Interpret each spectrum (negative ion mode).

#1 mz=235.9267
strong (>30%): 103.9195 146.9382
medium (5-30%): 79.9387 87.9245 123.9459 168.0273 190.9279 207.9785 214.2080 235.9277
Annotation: Reads as inorganic or metal-containing ion. It comes off at 1.5 min. Collision energy 25.

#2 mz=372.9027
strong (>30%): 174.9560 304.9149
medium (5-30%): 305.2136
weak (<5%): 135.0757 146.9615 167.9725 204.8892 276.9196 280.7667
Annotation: Reads as inorganic or metal-containing ion. It comes off at 1.5 min. Collision energy 25.

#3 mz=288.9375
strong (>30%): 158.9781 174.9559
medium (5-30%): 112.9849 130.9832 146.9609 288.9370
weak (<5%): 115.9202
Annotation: Reads as inorganic or metal-containing ion. It comes off at 1.5 min. Collision energy 25.

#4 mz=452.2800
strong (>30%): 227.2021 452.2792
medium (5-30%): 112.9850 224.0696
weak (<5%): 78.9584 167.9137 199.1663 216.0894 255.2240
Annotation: Likely formula C21H44NO7P ([M-H]-, ion C21H43NO7P-). Likely class: Glycerophospholipids. It comes off at 1.5 min. Collision energy 25.
Peak formulas, by exact mass: m/z 452.2792 C21H43NO7P- precursor; m/z 227.2021 C14H27O2-; m/z 224.0696 C7H15NO5P-
Structure candidates for C21H44NO7P [M-H]-, most likely first: CCCCCCCCCCCCCC(=O)OCC(O)COP(=O)(O)OCCN(C)C, p=0.30; none of these, p=0.70

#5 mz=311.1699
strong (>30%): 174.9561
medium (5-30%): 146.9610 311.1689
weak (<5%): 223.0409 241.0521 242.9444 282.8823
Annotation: Ion formula probably C17H27O3S-. This spectrum alone may not be enough to confirm it. Much of the strong signal is not assigned to this ion. The spectrum may be mixed. It comes off at 1.5 min. Collision energy 25.

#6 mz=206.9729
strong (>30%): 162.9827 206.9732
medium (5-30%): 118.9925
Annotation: Reads as inorganic or metal-containing ion. This scan alone may not settle the call. It comes off at 1.5 min. Collision energy 25.

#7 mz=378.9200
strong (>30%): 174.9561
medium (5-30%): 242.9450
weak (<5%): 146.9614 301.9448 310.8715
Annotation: Reads as inorganic or metal-containing ion. It comes off at 1.5 min. Collision energy 25.

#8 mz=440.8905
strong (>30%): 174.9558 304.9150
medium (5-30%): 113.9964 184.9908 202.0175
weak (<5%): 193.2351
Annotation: Reads as inorganic or metal-containing ion. It comes off at 1.5 min. Collision energy 25.

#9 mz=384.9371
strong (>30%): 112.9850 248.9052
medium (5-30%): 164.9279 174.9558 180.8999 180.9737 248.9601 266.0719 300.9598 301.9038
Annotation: Reads as inorganic or metal-containing ion. It comes off at 1.5 min. Collision energy 25.

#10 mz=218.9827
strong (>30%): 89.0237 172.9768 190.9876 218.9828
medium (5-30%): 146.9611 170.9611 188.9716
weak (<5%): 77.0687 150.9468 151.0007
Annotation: Reads as inorganic or metal-containing ion. It comes off at 1.5 min. Collision energy 25.

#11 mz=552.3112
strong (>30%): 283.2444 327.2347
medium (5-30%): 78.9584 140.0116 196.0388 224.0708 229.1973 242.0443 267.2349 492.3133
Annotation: A weak lead: LPE 24:6, C29H48NO7P, [M-H]-. The spectrum may be mixed. It comes off at 1.6 min. Collision energy 25.
Peak formulas, by exact mass: m/z 327.2347 C22H31O2-; m/z 283.2444 C21H31-; m/z 242.0443 C6H13NO7P-; m/z 229.1973 C17H25-; m/z 224.0708 C7H15NO5P-; m/z 196.0388 C5H11NO5P-; m/z 140.0116 C2H7NO4P-; m/z 78.9584 O3P-

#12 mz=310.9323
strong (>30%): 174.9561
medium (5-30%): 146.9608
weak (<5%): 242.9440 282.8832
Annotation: Reads as inorganic or metal-containing ion. It comes off at 1.6 min. Collision energy 25.

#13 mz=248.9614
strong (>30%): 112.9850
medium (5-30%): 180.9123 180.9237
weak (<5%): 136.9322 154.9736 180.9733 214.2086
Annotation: Ion formula C10H2O6P-; adduct and structure open. May be an in-source fragment. It comes off at 1.6 min. Collision energy 25.

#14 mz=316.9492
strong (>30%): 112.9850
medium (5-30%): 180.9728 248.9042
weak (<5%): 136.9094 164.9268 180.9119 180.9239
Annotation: Reads as inorganic or metal-containing ion. It comes off at 1.6 min. Collision energy 25.

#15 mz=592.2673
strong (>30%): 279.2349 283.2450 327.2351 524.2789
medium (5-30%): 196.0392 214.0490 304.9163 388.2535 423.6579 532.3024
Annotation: Ranked ion formulas (unconfirmed): C23H48NO12P2- (score 0.39, explains 75%). It comes off at 1.6 min. Collision energy 25.

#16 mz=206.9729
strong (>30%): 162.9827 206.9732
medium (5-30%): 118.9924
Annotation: Ion formula probably C4F5O4-. It comes off at 1.6 min. Collision energy 25.
Peak formulas, by exact mass: m/z 206.9732 C4F5O4- precursor; m/z 162.9827 C3F5O2- loss of CO2; m/z 118.9924 C2F5- loss of C2O4
Structure candidates for C4HF5O4 [M-H]-, most likely first: 2,2,3,3-tetrafluoro-4-fluorooxy-4-oxobutanoic acid, O=C(O)C(F)(F)C(F)(F)C(=O)OF, p=0.06; O=C(O)OC(=O)C(F)(F)C(F)(F)F (in silico), p=0.05; none of these, p=0.89

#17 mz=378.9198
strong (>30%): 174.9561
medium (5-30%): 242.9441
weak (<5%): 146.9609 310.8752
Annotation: Reads as inorganic or metal-containing ion. It comes off at 1.6 min. Collision energy 25.

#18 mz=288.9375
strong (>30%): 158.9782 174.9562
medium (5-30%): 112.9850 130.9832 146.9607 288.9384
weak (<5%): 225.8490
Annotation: Reads as inorganic or metal-containing ion. It comes off at 1.6 min. Collision energy 25.

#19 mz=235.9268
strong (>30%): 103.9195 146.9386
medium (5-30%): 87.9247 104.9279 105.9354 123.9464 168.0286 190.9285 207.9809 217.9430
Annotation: Reads as inorganic or metal-containing ion. It comes off at 1.6 min. Collision energy 25.

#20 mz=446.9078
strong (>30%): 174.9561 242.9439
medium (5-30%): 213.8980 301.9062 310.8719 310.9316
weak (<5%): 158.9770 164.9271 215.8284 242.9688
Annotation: Reads as inorganic or metal-containing ion. It comes off at 1.7 min. Collision energy 25.

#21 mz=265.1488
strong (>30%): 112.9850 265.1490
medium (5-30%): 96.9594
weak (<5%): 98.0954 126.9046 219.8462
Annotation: Ion formula probably C12H25O4S-. It comes off at 1.7 min. Collision energy 25.

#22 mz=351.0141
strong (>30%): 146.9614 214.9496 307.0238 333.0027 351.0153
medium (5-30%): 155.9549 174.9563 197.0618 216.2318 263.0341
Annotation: Likely formula C16H10O8 ([M+Na-2H]-, ion C16H8NaO8-). Likely class: Carboxylic acids and derivatives. This ion alone may not settle the call. It comes off at 1.7 min. Collision energy 25.
Peak formulas, by exact mass: m/z 351.0153 C16H8NaO8- precursor; m/z 307.0238 C15H8NaO6- loss of CO2; m/z 263.0341 C14H8NaO4- loss of C2O4

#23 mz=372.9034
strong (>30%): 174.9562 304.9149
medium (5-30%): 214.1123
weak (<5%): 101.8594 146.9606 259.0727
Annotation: Reads as inorganic or metal-containing ion. It comes off at 1.7 min. Collision energy 25.

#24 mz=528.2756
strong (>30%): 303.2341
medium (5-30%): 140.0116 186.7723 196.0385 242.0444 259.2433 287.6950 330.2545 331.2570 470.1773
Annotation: Likely formula C26H44NO8P ([M-H]-, ion C26H43NO8P-). Likely class: Glycerophospholipids. It comes off at 1.7 min. Collision energy 25.
Peak formulas, by exact mass: m/z 303.2341 C20H31O2-; m/z 259.2433 C19H31-; m/z 242.0444 C6H13NO7P-; m/z 196.0385 C5H11NO5P-; m/z 140.0116 C2H7NO4P-
Structure candidates for C26H44NO8P [M-H]-, most likely first: CCCCCC=CCC=CCC=CCC=CCCCC(=O)OC(COC=O)COP(=O)(O)OCCN (in silico), p=0.12; CCCCCC=CCC=CCC=CCC=CCCCC(=O)OCC(COP(=O)(O)OCCN)OC=O (in silico), p=0.06; none of these, p=0.82

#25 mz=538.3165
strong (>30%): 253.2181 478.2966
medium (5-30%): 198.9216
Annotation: Ion formula probably C25H49NO9P-. Likely class: Glycerophospholipids. It comes off at 1.7 min. Collision energy 25.
Peak formulas, by exact mass: m/z 478.2966 C23H45NO7P- loss of C2H4O2; m/z 253.2181 C16H29O2-

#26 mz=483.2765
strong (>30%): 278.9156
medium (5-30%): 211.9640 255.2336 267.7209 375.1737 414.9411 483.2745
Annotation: Ion formula probably C22H44O9P-. This scan alone may not settle the call. Much of the strong signal is not assigned to this ion. The spectrum may be mixed. It comes off at 1.7 min. Collision energy 25.

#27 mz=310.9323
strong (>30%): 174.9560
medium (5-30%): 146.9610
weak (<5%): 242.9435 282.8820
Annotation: Reads as inorganic or metal-containing ion. It comes off at 1.7 min. Collision energy 25.

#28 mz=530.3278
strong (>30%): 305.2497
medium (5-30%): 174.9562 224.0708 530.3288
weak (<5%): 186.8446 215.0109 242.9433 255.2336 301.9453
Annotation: Likely formula C27H50NO7P ([M-H]-, ion C27H49NO7P-). Likely class: Glycerophospholipids. It comes off at 1.7 min. Collision energy 25.
Peak formulas, by exact mass: m/z 530.3288 C27H49NO7P- precursor; m/z 305.2497 C20H33O2-; m/z 224.0708 C7H15NO5P-
Structure candidates for C27H50NO7P [M-H]-, most likely first: CCCCCCCCC=CCC=CCC=CCCCC(=O)OCC(O)COP(=O)(O)OCCN(C)C (in silico), p=0.12; none of these, p=0.88

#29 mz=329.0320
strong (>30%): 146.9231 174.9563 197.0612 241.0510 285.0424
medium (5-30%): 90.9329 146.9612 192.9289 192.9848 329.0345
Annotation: Likely formula C16H10O8 ([M-H]-, ion C16H9O8-). It comes off at 1.7 min. Collision energy 25.

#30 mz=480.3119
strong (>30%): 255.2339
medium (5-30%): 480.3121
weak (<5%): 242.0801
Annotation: Likely formula C23H48NO7P ([M-H]-, ion C23H47NO7P-). Likely class: Glycerophospholipids. It comes off at 1.7 min. Collision energy 25.
Peak formulas, by exact mass: m/z 480.3121 C23H47NO7P- precursor; m/z 255.2339 C16H31O2-
Structure candidates for C23H48NO7P [M-H]-, most likely first: CCCCCCCCCCCCCCCC(=O)OCC(O)COP(=O)(O)OCCN(C)C, p=0.30; none of these, p=0.70

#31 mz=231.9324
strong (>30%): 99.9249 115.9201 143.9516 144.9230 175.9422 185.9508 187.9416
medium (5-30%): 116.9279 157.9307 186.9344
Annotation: Reads as inorganic or metal-containing ion. It comes off at 1.7 min. Collision energy 25.

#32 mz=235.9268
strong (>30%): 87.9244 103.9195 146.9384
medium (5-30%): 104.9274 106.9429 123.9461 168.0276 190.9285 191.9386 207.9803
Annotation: Reads as inorganic or metal-containing ion. It comes off at 1.8 min. Collision energy 25.

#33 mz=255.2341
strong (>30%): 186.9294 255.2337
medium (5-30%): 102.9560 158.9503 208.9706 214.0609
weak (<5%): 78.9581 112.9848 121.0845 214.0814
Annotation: Reads as inorganic or metal-containing ion. This scan alone may not settle the call. The spectrum may be mixed. It comes off at 1.8 min. Collision energy 25.

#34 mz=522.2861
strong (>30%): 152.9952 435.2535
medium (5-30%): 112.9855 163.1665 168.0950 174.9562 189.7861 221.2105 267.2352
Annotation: Ion formula probably C24H45NO9P-. It comes off at 1.8 min. Collision energy 25.

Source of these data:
Organism: Homo sapiens
Instrument: ABI Sciex 6600 TripleTOF
Study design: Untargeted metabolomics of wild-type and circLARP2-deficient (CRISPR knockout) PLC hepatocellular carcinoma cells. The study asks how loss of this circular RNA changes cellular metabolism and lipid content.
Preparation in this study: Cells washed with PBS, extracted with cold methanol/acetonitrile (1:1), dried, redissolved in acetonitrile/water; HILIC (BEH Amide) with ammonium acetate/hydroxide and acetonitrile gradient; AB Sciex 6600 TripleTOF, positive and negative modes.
Material: Cultured cells
Genotype: wild type
Strain: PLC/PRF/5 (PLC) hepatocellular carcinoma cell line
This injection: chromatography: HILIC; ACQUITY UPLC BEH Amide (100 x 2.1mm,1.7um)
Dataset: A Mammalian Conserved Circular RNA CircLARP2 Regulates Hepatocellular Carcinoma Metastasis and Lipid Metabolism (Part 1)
